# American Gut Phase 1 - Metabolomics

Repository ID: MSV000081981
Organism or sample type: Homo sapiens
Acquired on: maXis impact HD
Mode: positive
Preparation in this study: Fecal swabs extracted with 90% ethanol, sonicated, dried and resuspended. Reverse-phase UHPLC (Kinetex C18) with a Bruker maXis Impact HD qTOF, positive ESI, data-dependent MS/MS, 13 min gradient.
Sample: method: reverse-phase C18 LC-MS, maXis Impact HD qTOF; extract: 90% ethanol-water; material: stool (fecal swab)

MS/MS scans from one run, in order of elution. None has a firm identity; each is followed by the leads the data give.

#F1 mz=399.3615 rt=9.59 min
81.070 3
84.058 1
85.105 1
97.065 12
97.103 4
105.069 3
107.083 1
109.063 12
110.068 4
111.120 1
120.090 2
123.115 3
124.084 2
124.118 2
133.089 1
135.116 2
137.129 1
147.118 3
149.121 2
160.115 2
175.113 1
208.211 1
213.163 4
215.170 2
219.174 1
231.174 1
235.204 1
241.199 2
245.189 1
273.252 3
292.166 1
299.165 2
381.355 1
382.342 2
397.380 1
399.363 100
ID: The ion is C28H47O+.

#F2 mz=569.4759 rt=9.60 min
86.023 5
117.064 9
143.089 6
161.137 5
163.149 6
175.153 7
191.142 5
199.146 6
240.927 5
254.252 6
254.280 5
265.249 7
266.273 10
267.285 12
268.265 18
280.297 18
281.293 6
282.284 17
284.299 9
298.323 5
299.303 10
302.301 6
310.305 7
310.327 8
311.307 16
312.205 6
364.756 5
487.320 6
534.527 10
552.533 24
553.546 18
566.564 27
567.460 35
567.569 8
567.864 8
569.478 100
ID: Fragments with one fitting formula: 163.149 C12H19+, 86.023 C3H4NO2+.

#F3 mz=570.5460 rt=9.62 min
81.073 3
97.102 6 C7H13+
133.102 3
163.156 4
166.137 4
175.132 3 C9H19O3+
176.122 4
199.070 3
227.215 4
254.282 7
266.281 19
267.209 4
267.291 7
268.267 7
280.307 6
284.293 27 C18H38NO+
285.222 5
285.293 9
310.277 4
311.264 3
324.298 3
326.312 3
345.257 4
498.085 3
517.508 3
534.524 11 C35H68NO2+ (2 H2O lost)
552.534 51 C35H70NO3+ (H2O lost)
553.540 22
567.292 4
567.358 4
567.455 7
567.575 4
568.405 4
568.480 5
568.579 7
570.547 100 C35H72NO4+ (precursor)
ID: Likely the lipid Cer 35:0;O3 (C35H71NO4, [M+H]+). Confidence 0.75.

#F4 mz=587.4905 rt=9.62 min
98.985 6
117.089 3
155.108 3
159.122 4
199.180 4
227.079 4
227.201 100 C14H27O2+
228.204 24
229.208 4
229.819 3
255.232 94 C16H31O2+
256.233 7
257.241 3
283.266 3
328.237 4
337.263 3
558.015 5
583.884 4
585.395 6
585.513 3
ID: Best ion formula, uncertain: C34H67O7+. A better scan would help confirm this. Confidence 0.81.

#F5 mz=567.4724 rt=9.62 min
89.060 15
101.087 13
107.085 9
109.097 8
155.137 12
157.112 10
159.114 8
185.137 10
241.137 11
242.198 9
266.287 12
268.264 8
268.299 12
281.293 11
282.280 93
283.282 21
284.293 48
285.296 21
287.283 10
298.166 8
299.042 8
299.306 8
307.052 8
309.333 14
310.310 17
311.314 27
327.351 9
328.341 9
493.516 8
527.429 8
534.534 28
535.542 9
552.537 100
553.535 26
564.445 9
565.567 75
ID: Fragments with one fitting formula: 107.085 C8H11+, 89.060 C4H9O2+.

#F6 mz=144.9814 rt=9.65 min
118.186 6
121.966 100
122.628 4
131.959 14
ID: Likely inorganic or metal-containing ion. Confidence 0.80.

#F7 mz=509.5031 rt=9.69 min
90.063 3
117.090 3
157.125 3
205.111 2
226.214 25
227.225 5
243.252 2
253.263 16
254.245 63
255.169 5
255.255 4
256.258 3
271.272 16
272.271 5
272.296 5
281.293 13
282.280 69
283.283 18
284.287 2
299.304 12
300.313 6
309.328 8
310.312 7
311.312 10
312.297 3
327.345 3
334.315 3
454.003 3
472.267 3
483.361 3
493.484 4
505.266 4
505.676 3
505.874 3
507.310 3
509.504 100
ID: Best ion formula, uncertain: C32H65N2O2+. A better scan would help confirm this.

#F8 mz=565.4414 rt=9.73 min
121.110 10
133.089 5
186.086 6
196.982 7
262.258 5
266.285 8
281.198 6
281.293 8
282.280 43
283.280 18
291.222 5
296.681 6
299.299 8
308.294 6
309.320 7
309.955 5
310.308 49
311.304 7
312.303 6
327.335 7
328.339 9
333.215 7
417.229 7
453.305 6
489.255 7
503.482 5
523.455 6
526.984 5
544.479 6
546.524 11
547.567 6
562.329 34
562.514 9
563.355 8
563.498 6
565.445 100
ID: Best ion formula, uncertain: C32H62NaO6+. This ion alone may not settle the call.

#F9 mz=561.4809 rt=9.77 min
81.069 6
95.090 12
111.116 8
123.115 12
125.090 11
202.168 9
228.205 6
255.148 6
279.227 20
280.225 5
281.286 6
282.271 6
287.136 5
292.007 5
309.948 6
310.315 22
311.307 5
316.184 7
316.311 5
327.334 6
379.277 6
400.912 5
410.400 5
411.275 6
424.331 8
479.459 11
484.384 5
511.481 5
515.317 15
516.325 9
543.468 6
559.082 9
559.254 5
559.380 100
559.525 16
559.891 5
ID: Fragments with one fitting formula: 111.116 C8H15+, 81.069 C6H9+.

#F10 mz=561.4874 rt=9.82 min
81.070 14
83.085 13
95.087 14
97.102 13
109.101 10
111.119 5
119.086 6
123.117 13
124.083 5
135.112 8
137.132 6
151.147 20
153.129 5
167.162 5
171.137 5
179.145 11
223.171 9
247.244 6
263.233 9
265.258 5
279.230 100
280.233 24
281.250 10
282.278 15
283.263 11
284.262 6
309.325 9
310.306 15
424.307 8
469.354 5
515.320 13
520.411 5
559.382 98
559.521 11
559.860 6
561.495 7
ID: The ion is C36H65O4+. A better scan would help confirm this.

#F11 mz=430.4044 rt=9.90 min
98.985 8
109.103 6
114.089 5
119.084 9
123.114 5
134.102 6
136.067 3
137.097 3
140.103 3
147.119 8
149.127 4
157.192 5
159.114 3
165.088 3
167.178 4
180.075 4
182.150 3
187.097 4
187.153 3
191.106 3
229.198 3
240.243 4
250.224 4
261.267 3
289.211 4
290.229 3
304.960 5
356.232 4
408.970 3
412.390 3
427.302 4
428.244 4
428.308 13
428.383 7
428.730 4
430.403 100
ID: Best ion formula, uncertain: C29H52NO+. A better scan would help confirm this.

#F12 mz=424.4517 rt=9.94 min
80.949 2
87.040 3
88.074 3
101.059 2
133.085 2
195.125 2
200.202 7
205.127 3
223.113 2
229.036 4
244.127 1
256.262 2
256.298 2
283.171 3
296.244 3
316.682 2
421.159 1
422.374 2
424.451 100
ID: Best ion formula, uncertain: C28H58NO+. A better scan would help confirm this.

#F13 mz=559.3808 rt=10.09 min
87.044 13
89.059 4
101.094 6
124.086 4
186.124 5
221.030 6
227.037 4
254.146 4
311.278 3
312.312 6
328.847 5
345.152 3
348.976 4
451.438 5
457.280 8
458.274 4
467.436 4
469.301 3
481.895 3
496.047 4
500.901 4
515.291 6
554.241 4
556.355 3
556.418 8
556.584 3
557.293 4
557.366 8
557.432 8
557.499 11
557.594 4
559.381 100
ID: Fragments with one fitting formula: 89.059 C4H9O2+, 87.044 C4H7O2+.

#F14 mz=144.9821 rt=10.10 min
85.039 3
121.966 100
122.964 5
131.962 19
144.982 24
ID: Likely inorganic or metal-containing ion. Confidence 0.80.

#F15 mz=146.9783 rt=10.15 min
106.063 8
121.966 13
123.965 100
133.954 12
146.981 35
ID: Likely inorganic or metal-containing ion. Confidence 0.80.

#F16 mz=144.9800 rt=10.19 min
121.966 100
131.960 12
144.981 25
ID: Likely inorganic or metal-containing ion. Confidence 0.80.
